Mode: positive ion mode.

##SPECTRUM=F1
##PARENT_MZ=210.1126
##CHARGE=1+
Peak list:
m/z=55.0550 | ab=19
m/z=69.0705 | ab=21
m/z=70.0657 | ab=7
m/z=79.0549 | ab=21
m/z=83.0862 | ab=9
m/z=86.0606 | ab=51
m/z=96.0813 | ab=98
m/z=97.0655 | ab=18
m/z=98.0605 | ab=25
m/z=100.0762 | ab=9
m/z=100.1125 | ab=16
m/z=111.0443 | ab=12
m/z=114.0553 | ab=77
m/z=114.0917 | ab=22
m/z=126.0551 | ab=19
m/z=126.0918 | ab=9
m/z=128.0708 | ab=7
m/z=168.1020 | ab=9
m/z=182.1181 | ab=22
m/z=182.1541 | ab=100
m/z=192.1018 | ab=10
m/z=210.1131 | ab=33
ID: The ion is C11H16NO3+. May be an in-source fragment. It comes off at 234 s.
Assigned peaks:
m/z 210.1131 C11H16NO3+ (precursor)
m/z 192.1018 C11H14NO2+ (H2O lost)
m/z 182.1181 C10H16NO2+ (CO lost)
m/z 168.1020 C9H14NO2+ (C2H2O lost)
m/z 128.0708 C6H10NO2+ (C5H6O lost)
m/z 126.0918 C7H12NO+ (C4H4O2 lost)
m/z 126.0551 C6H8NO2+ (C5H8O lost)
m/z 114.0917 C6H12NO+ (C5H4O2 lost)
m/z 114.0553 C5H8NO2+ (C6H8O lost)
m/z 111.0443 C6H7O2+ (C5H9NO lost)
m/z 100.0762 C5H10NO+
m/z 98.0605 C5H8NO+
m/z 97.0655 C6H9O+
m/z 96.0813 C6H10N+
m/z 86.0606 C4H8NO+
m/z 83.0862 C6H11+
m/z 79.0549 C6H7+
m/z 70.0657 C4H8N+
m/z 69.0705 C5H9+
m/z 55.0550 C4H7+

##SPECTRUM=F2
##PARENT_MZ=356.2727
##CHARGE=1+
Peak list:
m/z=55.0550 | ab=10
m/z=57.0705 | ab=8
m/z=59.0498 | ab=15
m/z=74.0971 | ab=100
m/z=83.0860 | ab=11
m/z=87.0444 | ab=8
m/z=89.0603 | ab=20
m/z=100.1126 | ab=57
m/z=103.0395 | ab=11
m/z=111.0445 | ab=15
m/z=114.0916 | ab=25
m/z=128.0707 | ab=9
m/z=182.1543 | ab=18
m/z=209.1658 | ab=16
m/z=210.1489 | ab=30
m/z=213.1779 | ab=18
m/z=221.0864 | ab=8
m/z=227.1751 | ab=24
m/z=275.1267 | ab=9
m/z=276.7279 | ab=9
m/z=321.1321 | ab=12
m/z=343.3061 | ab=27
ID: By mass alone: 128.0707 C6H10NO2+, 114.0916 C6H12NO+, 111.0445 C6H7O2+, 103.0395 C4H7O3+, 100.1126 C6H14N+, 89.0603 C4H9O2+, 87.0444 C4H7O2+, 83.0860 C6H11+, 74.0971 C4H12N+. Possible markers: 89.0603 (polyethylene glycol unit). It comes off at 257 s.

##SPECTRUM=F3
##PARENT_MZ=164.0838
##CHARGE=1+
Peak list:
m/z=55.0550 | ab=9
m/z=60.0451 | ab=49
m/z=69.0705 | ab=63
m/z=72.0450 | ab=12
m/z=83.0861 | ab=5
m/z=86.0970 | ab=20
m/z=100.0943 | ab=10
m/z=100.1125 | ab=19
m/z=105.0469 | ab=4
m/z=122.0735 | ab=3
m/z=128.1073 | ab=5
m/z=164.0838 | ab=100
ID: Likely formula C7H14ClNO ([M+H]+, ion C7H15ClNO+). It comes off at 244 s.
Structure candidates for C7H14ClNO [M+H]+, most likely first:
N-(5-chloropentyl)acetamide, CC(=O)NCCCCCCl, p=47%
something else, p=53%
Assigned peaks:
m/z 164.0838 C7H15ClNO+ (precursor)
m/z 128.1073 C7H14NO+ (HCl lost)
m/z 122.0735 C5H13ClN+ (C2H2O lost)
m/z 105.0469 C5H10Cl+ (C2H5NO lost)
m/z 100.1125 C6H14N+ (CHClO lost)
m/z 86.0970 C5H12N+ (C2H3ClO lost)
m/z 83.0861 C6H11+ (CH4ClNO lost)
m/z 72.0450 C3H6NO+ (C4H9Cl lost)
m/z 69.0705 C5H9+ (C2H6ClNO lost)
m/z 60.0451 C2H6NO+
m/z 55.0550 C4H7+

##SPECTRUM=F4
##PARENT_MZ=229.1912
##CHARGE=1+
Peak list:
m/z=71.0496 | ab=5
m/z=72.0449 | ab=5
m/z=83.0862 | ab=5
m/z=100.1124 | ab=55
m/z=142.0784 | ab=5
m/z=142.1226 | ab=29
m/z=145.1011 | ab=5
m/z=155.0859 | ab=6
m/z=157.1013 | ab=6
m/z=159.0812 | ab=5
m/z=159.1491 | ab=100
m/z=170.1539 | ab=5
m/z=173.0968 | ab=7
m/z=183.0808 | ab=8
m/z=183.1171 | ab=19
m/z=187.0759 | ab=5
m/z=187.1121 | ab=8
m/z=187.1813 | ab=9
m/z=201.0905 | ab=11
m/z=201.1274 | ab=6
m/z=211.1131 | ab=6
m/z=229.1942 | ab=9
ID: [M+H]+ of C12H24N2O2; a weak lead is N-(6-acetamidohexyl)butanamide, CCCC(=O)NCCCCCCNC(C)=O or something close to it. Class: Carboxylic acids and derivatives. It comes off at 217 s.
Structure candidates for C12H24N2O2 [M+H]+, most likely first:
N-(6-acetamidohexyl)butanamide, CCCC(=O)NCCCCCCNC(C)=O, p=17%
something else, p=83%
Assigned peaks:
m/z 229.1942 C12H25N2O2+ (precursor)
m/z 187.1813 C10H23N2O+ (C2H2O lost)
m/z 170.1539 C10H20NO+ (C2H5NO lost)
m/z 159.1491 C8H19N2O+ (C4H6O lost)
m/z 142.1226 C8H16NO+ (C4H9NO lost)
m/z 100.1124 C6H14N+
m/z 83.0862 C6H11+
m/z 72.0449 C3H6NO+
m/z 71.0496 C4H7O+

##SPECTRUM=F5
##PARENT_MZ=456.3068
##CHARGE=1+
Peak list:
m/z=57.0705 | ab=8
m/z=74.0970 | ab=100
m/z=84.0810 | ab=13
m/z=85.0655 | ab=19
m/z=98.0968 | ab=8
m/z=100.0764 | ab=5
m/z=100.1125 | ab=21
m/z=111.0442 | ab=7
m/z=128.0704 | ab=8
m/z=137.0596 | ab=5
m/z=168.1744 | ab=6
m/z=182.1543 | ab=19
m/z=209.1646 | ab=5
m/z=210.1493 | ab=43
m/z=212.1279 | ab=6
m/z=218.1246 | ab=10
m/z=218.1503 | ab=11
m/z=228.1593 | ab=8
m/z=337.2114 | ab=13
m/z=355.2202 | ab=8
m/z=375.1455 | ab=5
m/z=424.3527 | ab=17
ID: Ion formula probably C23H42N3O6+. Another ion of the same compound would help confirm this. It comes off at 247 s.
Assigned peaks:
m/z 228.1593 C12H22NO3+
m/z 218.1503 C9H20N3O3+
m/z 212.1279 C11H18NO3+
m/z 210.1493 C12H20NO2+
m/z 209.1646 C12H21N2O+
m/z 182.1543 C11H20NO+
m/z 168.1744 C11H22N+
m/z 137.0596 C8H9O2+
m/z 128.0704 C6H10NO2+
m/z 111.0442 C6H7O2+
m/z 100.1125 C6H14N+
m/z 100.0764 C5H10NO+
m/z 98.0968 C6H12N+
m/z 85.0655 C5H9O+
m/z 84.0810 C5H10N+
m/z 74.0970 C4H12N+
m/z 57.0705 C4H9+

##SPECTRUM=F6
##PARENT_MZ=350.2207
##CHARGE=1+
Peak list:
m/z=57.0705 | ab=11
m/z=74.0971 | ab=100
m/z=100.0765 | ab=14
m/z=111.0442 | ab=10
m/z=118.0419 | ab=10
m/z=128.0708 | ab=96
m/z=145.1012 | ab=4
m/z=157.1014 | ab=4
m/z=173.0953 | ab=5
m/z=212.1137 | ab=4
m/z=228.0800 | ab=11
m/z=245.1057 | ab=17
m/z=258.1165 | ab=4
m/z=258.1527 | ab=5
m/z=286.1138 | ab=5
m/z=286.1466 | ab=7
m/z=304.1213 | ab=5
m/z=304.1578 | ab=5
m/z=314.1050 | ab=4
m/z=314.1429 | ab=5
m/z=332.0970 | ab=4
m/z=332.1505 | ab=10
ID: By mass alone: 128.0708 C6H10NO2+, 111.0442 C6H7O2+, 74.0971 C4H12N+, 57.0705 C4H9+. It comes off at 257 s.

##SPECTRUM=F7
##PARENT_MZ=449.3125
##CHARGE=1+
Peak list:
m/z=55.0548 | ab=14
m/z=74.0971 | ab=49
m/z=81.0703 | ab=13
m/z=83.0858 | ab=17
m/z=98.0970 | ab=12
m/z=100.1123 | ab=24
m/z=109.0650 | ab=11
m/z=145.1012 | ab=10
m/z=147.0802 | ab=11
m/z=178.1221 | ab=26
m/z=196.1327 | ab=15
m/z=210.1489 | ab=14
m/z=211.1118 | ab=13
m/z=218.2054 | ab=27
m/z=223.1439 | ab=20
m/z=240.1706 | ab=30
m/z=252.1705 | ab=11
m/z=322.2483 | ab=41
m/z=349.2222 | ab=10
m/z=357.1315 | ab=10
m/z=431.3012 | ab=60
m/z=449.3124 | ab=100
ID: The ion is C24H41N4O4+. A better scan would help confirm this. It comes off at 258 s.
Assigned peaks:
m/z 449.3124 C24H41N4O4+ (precursor)
m/z 252.1705 C13H22N3O2+
m/z 240.1706 C12H22N3O2+
m/z 223.1439 C12H19N2O2+
m/z 211.1118 C15H15O+
m/z 210.1489 C12H20NO2+
m/z 196.1327 C9H16N4O+•
m/z 178.1221 C9H14N4+•
m/z 147.0802 C10H11O+
m/z 145.1012 C11H13+
m/z 109.0650 C7H9O+
m/z 100.1123 C6H14N+
m/z 98.0970 C6H12N+
m/z 83.0858 C6H11+
m/z 81.0703 C6H9+
m/z 74.0971 C4H12N+
m/z 55.0548 C4H7+

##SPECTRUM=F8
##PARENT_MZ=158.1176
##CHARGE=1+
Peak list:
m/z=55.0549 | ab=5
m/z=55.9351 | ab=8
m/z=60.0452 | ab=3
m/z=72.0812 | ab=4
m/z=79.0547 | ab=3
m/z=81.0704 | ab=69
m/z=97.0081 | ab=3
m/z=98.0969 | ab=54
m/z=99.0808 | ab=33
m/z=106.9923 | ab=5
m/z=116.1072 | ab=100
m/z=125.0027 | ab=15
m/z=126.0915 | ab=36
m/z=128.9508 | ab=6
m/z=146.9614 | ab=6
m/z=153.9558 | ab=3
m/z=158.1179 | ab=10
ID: Likely formula C8H15NO2 ([M+H]+, ion C8H16NO2+). It comes off at 216 s.
Structure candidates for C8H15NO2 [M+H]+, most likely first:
N-(6-oxohexyl)acetamide, CC(=O)NCCCCCC=O, p=34%
N-(5-oxohexyl)acetamide, CC(=O)CCCCNC(C)=O, p=6%
something else, p=60%
Assigned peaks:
m/z 158.1179 C8H16NO2+ (precursor)
m/z 126.0915 C7H12NO+ (CH4O lost)
m/z 116.1072 C6H14NO+ (C2H2O lost)
m/z 99.0808 C6H11O+ (C2H5NO lost)
m/z 98.0969 C6H12N+ (C2H4O2 lost)
m/z 81.0704 C6H9+ (C2H7NO2 lost)
m/z 55.0549 C4H7+

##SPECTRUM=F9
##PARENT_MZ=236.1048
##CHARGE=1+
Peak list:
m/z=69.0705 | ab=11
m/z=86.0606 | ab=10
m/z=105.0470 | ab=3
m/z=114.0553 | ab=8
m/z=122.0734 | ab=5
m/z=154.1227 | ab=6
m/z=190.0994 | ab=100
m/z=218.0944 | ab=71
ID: Ion formula probably C11H19KNO2+. Another ion of the same compound would help confirm this. It comes off at 269 s.
Assigned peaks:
m/z 218.0944 C11H17KNO+ (H2O lost)
m/z 190.0994 C10H17KN+ (CH2O2 lost)
m/z 154.1227 C9H16NO+ (C2H3KO lost)
m/z 114.0553 C5H8NO2+
m/z 86.0606 C4H8NO+
m/z 69.0705 C5H9+

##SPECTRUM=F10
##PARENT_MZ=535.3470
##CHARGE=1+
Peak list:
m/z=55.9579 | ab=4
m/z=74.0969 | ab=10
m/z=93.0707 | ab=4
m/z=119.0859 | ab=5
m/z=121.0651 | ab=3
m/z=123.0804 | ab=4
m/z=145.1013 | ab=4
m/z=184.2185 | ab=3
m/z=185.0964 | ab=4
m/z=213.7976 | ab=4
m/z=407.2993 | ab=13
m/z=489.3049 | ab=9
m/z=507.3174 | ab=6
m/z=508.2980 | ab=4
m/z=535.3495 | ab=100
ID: Ion formula probably C26H48N4NaO6+. Another ion of the same compound would help confirm this. It comes off at 267 s.
Assigned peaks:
m/z 535.3495 C26H48N4NaO6+ (precursor)
m/z 507.3174 C24H44N4NaO6+ (C2H4 lost)
m/z 489.3049 C24H42N4NaO5+ (C2H6O lost)
m/z 185.0964 C13H13O+
m/z 145.1013 C11H13+
m/z 123.0804 C8H11O+
m/z 121.0651 C8H9O+
m/z 119.0859 C9H11+
m/z 93.0707 C7H9+
m/z 74.0969 C4H12N+

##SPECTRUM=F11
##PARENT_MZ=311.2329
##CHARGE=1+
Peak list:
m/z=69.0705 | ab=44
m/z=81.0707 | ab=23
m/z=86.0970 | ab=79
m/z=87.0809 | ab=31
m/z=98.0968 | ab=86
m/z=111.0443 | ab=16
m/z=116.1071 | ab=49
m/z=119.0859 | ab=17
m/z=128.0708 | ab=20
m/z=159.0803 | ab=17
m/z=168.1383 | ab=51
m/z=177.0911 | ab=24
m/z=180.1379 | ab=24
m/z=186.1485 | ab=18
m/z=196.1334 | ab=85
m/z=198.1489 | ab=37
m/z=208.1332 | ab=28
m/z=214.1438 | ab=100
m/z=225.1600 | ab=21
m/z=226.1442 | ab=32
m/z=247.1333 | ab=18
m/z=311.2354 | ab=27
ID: Ranked ion formulas (unconfirmed): C17H31N2O3+ (73% of fragment height). The first would be C17H30N2O3 as [M+H]+. Assuming C17H31N2O3+: fragments: 226.1442 C12H20NO3+, 225.1600 C12H21N2O2+, 214.1438 C11H20NO3+, 208.1332 C12H18NO2+, 198.1489 C11H20NO2+, 196.1334 C11H18NO2+, 186.1485 C10H20NO2+, 180.1379 C11H18NO+, 168.1383 C10H18NO+, 159.0803 C11H11O+, 128.0708 C6H10NO2+, 119.0859 C9H11+, 116.1071 C6H14NO+, 111.0443 C6H7O2+, 98.0968 C6H12N+, 87.0809 C5H11O+, 86.0970 C5H12N+, 81.0707 C6H9+, 69.0705 C5H9+. It comes off at 267 s.

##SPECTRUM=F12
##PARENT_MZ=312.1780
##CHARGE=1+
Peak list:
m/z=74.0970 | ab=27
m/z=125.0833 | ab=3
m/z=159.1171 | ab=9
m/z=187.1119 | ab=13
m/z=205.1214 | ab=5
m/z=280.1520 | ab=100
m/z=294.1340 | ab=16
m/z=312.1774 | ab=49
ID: Neutral losses: CH4O to 280.1520. By mass alone: 159.1171 C12H15+, 74.0970 C4H12N+. It comes off at 263 s.

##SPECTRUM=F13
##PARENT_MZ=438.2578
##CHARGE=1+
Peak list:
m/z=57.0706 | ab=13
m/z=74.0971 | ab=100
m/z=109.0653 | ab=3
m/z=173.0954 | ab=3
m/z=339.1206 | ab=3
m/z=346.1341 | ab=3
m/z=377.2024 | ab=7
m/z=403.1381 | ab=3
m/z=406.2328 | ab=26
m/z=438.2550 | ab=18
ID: Neutral losses: CH4O to 406.2328. By mass alone: 74.0971 C4H12N+. It comes off at 225 s.

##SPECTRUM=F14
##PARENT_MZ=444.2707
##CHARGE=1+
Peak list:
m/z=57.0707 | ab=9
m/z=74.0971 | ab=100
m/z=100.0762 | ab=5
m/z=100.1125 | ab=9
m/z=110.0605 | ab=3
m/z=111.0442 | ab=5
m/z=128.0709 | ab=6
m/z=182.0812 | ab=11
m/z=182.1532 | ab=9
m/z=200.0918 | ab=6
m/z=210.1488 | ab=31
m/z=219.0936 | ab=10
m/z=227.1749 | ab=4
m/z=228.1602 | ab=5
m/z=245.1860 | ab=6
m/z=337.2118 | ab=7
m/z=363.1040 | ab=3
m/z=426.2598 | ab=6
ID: Ion formula probably C21H38N3O7+. It comes off at 215 s.
Assigned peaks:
m/z 245.1860 C12H25N2O3+
m/z 228.1602 C12H22NO3+
m/z 210.1488 C12H20NO2+
m/z 200.0918 C9H14NO4+
m/z 182.0812 C9H12NO3+
m/z 128.0709 C6H10NO2+
m/z 111.0442 C6H7O2+
m/z 100.1125 C6H14N+
m/z 100.0762 C5H10NO+
m/z 74.0971 C4H12N+
m/z 57.0707 C4H9+

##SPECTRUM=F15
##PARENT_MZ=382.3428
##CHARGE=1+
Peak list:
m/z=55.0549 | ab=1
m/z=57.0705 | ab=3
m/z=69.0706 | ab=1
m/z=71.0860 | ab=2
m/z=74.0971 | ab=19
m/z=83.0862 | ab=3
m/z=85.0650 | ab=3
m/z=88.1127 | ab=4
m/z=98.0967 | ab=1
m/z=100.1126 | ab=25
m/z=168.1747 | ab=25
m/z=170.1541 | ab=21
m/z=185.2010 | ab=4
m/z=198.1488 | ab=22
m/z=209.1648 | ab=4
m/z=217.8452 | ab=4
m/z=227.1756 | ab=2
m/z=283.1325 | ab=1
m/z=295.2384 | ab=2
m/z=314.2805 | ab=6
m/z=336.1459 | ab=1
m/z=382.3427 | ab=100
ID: Likely formula C22H43N3O2 ([M+H]+, ion C22H44N3O2+). It comes off at 268 s.
Assigned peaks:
m/z 382.3427 C22H44N3O2+ (precursor)
m/z 314.2805 C17H36N3O2+ (C5H8 lost)
m/z 295.2384 C17H31N2O2+ (C5H13N lost)
m/z 227.1756 C12H23N2O2+
m/z 209.1648 C12H21N2O+
m/z 198.1488 C11H20NO2+
m/z 185.2010 C11H25N2+
m/z 170.1541 C10H20NO+
m/z 168.1747 C11H22N+
m/z 100.1126 C6H14N+
m/z 98.0967 C6H12N+
m/z 88.1127 C5H14N+
m/z 85.0650 C5H9O+
m/z 83.0862 C6H11+
m/z 74.0971 C4H12N+
m/z 71.0860 C5H11+
m/z 69.0706 C5H9+
m/z 57.0705 C4H9+
m/z 55.0549 C4H7+

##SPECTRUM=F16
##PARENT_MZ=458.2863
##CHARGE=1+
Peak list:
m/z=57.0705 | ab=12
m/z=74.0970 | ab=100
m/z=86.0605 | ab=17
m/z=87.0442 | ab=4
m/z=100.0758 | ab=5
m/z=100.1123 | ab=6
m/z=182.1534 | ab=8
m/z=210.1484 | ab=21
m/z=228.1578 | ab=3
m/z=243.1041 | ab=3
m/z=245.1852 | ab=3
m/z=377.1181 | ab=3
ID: Likely formula C22H39N3O7 ([M+H]+, ion C22H40N3O7+). A better scan would help confirm this. It comes off at 228 s.
Assigned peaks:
m/z 100.1123 C6H14N+
m/z 100.0758 C5H10NO+
m/z 86.0605 C4H8NO+
m/z 74.0970 C4H12N+
m/z 57.0705 C4H9+

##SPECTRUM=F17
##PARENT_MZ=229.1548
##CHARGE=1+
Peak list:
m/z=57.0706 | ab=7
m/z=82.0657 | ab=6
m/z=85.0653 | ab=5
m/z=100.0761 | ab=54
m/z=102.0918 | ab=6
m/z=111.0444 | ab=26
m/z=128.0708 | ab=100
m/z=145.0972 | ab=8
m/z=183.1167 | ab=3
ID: Likely formula C11H20N2O3 ([M+H]+, ion C11H21N2O3+). It comes off at 222 s.
Assigned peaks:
m/z 145.0972 C6H13N2O2+ (C5H8O lost)
m/z 128.0708 C6H10NO2+
m/z 111.0444 C6H7O2+
m/z 102.0918 C5H12NO+
m/z 100.0761 C5H10NO+
m/z 85.0653 C5H9O+
m/z 82.0657 C5H8N+
m/z 57.0706 C4H9+

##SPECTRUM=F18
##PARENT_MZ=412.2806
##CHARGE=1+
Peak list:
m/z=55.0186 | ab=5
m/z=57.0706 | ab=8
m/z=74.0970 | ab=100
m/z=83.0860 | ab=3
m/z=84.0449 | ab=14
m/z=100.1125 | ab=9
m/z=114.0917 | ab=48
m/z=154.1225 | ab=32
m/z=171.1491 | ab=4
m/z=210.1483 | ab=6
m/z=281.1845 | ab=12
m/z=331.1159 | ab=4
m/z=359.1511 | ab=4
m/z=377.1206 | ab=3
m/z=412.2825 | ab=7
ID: By mass alone: 114.0917 C6H12NO+, 100.1125 C6H14N+, 84.0449 C4H6NO+, 74.0970 C4H12N+. It comes off at 264 s.

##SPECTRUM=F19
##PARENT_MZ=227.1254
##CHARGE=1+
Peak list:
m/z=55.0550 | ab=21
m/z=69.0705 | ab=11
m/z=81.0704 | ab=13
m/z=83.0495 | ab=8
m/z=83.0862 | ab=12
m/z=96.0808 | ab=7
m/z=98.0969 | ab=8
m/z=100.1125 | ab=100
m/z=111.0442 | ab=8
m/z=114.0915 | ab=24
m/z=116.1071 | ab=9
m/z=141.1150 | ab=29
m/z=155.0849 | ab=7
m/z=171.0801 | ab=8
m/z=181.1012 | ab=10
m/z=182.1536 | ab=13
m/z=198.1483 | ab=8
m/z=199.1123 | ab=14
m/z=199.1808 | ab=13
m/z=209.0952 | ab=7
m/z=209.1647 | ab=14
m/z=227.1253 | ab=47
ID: The ion is C10H20NaO4+. Another ion of the same compound would help confirm this. Much of the strong signal is not assigned to this ion. It comes off at 239 s.

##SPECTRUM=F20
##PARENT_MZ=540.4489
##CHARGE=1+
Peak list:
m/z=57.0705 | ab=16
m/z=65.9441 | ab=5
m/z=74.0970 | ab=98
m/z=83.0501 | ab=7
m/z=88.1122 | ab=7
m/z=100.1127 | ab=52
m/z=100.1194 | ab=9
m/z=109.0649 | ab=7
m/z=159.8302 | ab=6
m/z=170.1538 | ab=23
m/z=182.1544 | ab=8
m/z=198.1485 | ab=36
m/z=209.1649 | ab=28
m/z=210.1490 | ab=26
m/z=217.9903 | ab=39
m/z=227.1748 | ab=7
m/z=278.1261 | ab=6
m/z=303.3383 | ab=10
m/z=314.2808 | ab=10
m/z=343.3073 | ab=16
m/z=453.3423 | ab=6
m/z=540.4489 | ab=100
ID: Likely formula C29H57N5O4 ([M+H]+, ion C29H58N5O4+). A better scan would help confirm this. It comes off at 261 s.
Assigned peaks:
m/z 540.4489 C29H58N5O4+ (precursor)
m/z 343.3073 C18H39N4O2+
m/z 314.2808 C17H36N3O2+
m/z 210.1490 C12H20NO2+
m/z 209.1649 C12H21N2O+
m/z 182.1544 C11H20NO+
m/z 170.1538 C10H20NO+
m/z 109.0649 C7H9O+
m/z 100.1127 C6H14N+
m/z 88.1122 C5H14N+
m/z 83.0501 C5H7O+
m/z 74.0970 C4H12N+
m/z 57.0705 C4H9+

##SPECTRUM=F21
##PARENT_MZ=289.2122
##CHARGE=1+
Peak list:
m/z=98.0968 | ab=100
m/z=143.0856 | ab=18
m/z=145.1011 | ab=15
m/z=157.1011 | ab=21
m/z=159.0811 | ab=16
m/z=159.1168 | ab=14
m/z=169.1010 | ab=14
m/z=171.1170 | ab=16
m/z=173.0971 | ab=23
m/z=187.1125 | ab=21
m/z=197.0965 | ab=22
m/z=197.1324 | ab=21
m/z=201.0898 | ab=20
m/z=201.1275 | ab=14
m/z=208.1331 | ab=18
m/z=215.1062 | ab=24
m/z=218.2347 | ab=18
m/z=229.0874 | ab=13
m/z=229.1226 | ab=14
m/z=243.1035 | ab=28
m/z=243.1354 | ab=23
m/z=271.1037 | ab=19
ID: By mass alone: 98.0968 C6H12N+. It comes off at 220 s.

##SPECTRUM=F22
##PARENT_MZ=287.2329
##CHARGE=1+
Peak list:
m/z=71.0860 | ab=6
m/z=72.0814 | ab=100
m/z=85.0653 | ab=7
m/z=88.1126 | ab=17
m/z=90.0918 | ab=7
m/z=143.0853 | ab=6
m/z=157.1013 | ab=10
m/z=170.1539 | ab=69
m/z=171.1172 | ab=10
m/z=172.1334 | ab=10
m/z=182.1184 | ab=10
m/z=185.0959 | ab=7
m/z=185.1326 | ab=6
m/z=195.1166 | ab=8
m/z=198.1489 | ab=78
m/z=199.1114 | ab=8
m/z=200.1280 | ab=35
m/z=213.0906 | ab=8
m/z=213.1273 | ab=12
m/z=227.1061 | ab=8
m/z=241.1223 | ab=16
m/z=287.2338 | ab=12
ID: Likely formula C15H30N2O3 ([M+H]+, ion C15H31N2O3+). It comes off at 268 s.
Assigned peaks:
m/z 287.2338 C15H31N2O3+ (precursor)
m/z 200.1280 C10H18NO3+ (C5H13N lost)
m/z 198.1489 C11H20NO2+ (C4H11NO lost)
m/z 172.1334 C9H18NO2+
m/z 170.1539 C10H20NO+
m/z 157.1013 C12H13+
m/z 143.0853 C11H11+
m/z 90.0918 C4H12NO+
m/z 88.1126 C5H14N+
m/z 85.0653 C5H9O+
m/z 72.0814 C4H10N+
m/z 71.0860 C5H11+

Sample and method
Source given for the study: environmental samples
Mass spectrometer: Q Exactive
Sample metadata: method: LC-MS/MS positive mode, Q Exactive; setting: shipboard incubation experiment; material: seawater dissolved organic matter (PPL extract)
Dataset: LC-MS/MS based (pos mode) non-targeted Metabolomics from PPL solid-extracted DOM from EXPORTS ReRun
